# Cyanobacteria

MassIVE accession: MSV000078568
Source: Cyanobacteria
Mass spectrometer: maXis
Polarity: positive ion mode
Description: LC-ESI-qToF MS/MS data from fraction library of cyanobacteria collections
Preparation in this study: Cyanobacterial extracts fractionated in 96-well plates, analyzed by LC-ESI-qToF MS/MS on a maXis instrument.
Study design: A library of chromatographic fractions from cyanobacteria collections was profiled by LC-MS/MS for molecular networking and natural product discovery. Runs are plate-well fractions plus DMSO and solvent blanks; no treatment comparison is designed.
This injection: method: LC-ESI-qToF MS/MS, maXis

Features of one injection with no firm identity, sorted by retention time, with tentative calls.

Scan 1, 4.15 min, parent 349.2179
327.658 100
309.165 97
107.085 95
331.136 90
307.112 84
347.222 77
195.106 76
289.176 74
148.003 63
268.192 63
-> Tentative composition C22H30NaO2+. Another ion of the same compound would help confirm this.

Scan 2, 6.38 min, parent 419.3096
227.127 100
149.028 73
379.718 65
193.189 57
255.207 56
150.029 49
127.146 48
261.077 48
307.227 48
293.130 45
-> Tentative composition C24H44NaO4+. Another ion of the same compound would help confirm this.

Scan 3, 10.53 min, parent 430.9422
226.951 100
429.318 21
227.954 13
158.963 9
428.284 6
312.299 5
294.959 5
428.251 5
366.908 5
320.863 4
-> Reads as inorganic or metal-containing ion. A better scan would help confirm this. Estimated probability 0.75.

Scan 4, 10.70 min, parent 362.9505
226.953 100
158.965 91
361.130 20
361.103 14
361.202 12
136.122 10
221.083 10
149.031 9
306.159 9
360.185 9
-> Reads as inorganic or metal-containing ion. A better scan would help confirm this. Estimated probability 0.53.

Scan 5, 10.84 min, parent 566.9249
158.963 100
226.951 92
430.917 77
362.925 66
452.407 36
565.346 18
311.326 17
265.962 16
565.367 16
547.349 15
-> Reads as inorganic or metal-containing ion. A better scan would help confirm this. Estimated probability 0.74.

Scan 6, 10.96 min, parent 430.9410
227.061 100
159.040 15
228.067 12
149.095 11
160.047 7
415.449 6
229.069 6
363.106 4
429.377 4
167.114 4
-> Reads as inorganic or metal-containing ion. A better scan would help confirm this. Estimated probability 0.69.

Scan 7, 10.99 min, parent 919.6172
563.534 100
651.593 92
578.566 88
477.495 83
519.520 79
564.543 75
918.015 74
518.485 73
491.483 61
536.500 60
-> Tentative composition C56H85O10+. What was isolated is the M+2 isotope of that ion. Estimated probability 0.51.

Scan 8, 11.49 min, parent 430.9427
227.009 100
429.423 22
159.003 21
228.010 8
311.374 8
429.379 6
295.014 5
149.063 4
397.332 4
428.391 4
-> Reads as inorganic or metal-containing ion. A better scan would help confirm this. Estimated probability 0.64.

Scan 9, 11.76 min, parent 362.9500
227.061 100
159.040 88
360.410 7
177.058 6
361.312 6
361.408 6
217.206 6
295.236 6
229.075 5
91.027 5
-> Reads as inorganic or metal-containing ion. A better scan would help confirm this. Estimated probability 0.78.

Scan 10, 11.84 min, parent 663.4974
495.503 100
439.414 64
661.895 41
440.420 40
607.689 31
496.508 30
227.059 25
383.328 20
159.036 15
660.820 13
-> Tentative composition C36H72O8P+.

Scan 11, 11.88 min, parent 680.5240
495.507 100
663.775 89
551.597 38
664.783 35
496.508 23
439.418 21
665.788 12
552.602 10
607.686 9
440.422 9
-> Reads as inorganic or metal-containing ion. Estimated probability 0.80.

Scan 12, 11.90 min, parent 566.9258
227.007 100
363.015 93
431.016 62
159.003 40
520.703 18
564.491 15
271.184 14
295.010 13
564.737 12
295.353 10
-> Reads as inorganic or metal-containing ion. A better scan would help confirm this. Estimated probability 0.68.

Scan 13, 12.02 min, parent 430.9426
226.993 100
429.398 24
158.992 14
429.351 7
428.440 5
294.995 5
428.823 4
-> Reads as inorganic or metal-containing ion. A better scan would help confirm this. Estimated probability 0.65.

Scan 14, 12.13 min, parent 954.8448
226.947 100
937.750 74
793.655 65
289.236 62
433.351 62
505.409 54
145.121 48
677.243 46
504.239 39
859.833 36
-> Tentative composition C61H112NO6+.

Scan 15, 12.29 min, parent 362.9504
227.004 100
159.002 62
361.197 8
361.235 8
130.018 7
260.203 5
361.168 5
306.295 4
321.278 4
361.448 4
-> Reads as inorganic or metal-containing ion. A better scan would help confirm this. Estimated probability 0.59.

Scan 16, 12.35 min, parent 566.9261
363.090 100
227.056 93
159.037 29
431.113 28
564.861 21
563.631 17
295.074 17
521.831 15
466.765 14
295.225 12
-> Reads as inorganic or metal-containing ion. A better scan would help confirm this. Estimated probability 0.68.
